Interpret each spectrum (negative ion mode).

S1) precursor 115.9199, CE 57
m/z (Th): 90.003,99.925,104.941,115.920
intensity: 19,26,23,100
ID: Likely inorganic or metal-containing ion. This scan alone may not settle the call. Estimated probability 0.78. The spectrum may be mixed. RT 200 s.

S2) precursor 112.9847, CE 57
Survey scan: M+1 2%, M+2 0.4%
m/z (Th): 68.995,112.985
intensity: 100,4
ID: Likely Trifluoroacetic acid, O=C(O)C(F)(F)F (C2HF3O2, [M-H]-). Class: Carboxylic acids and derivatives. This scan alone may not settle the call. Estimated probability 0.77. RT 200 s.
Possible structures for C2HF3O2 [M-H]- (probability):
  Trifluoroacetic acid, O=C(O)C(F)(F)F, p=0.77
  none of these, p=0.23
Fragment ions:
  112.985: precursor
  68.995: CF3- (loss of CO2)

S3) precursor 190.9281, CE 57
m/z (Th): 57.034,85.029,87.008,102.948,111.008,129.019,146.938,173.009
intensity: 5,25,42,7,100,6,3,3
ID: Likely inorganic or metal-containing ion. This scan alone may not settle the call. Estimated probability 0.78. The spectrum may be mixed. RT 200 s.

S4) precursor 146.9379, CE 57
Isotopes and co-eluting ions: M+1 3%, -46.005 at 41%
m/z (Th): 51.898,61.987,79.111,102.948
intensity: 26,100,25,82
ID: Likely inorganic or metal-containing ion. Estimated probability 0.65. RT 200 s.

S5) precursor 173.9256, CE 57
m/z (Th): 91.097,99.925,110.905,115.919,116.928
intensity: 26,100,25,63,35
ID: Likely inorganic or metal-containing ion. Estimated probability 0.65. RT 200 s.

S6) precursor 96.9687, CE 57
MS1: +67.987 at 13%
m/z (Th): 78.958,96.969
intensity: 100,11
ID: Ion formula probably CH2ClO3-. This scan alone may not settle the call. Estimated probability 0.79. RT 200 s.
Fragment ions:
  96.969: precursor
  78.958: CClO2- (loss of H2O)

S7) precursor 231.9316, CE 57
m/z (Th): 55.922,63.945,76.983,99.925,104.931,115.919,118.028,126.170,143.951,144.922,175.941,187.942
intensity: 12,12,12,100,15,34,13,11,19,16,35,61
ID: Likely inorganic or metal-containing ion. Estimated probability 0.80. RT 201 s.

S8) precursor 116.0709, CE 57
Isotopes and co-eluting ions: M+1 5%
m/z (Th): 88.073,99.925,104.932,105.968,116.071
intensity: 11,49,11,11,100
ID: The ion is C5H10NO2-. This scan alone may not settle the call. RT 202 s.

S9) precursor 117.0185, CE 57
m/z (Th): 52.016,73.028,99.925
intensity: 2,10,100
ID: Ion formula probably C4H5O4-. The spectrum may be mixed. RT 202 s.

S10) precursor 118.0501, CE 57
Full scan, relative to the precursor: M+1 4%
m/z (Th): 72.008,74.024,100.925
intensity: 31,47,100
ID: The ion is C4H8NO3-. RT 202 s.

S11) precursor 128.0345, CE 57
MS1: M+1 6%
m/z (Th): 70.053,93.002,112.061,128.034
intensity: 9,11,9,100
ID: Ion formula probably C5H6NO3-. RT 202 s.

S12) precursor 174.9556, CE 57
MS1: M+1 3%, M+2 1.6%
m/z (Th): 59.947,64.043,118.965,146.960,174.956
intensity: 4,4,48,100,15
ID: Likely inorganic or metal-containing ion. This scan alone may not settle the call. Estimated probability 0.77. RT 203 s.

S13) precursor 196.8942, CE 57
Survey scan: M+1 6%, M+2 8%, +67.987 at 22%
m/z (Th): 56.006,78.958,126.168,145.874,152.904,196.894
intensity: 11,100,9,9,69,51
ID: Likely inorganic or metal-containing ion. Estimated probability 0.65. RT 203 s.

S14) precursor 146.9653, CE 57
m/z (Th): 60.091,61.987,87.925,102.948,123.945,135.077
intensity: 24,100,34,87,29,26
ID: Likely inorganic or metal-containing ion. Estimated probability 0.80. The spectrum may be mixed. RT 204 s.

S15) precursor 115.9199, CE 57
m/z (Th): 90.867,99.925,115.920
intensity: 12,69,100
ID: Likely inorganic or metal-containing ion. This scan alone may not settle the call. Estimated probability 0.78. The spectrum may be mixed. RT 204 s.

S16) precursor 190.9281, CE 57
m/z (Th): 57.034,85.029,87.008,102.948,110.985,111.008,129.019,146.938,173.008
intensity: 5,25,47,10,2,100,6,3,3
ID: Likely inorganic or metal-containing ion. This scan alone may not settle the call. Estimated probability 0.78. The spectrum may be mixed. RT 204 s.

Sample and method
MS platform: Thermo Q Exactive HF hybrid Orbitrap
This injection: dose: 20 µM; material: bacterial growth medium; medium: Brain Heart Infusion; treatment: Carbinoxaminemaleate; run type: medium control
Dataset: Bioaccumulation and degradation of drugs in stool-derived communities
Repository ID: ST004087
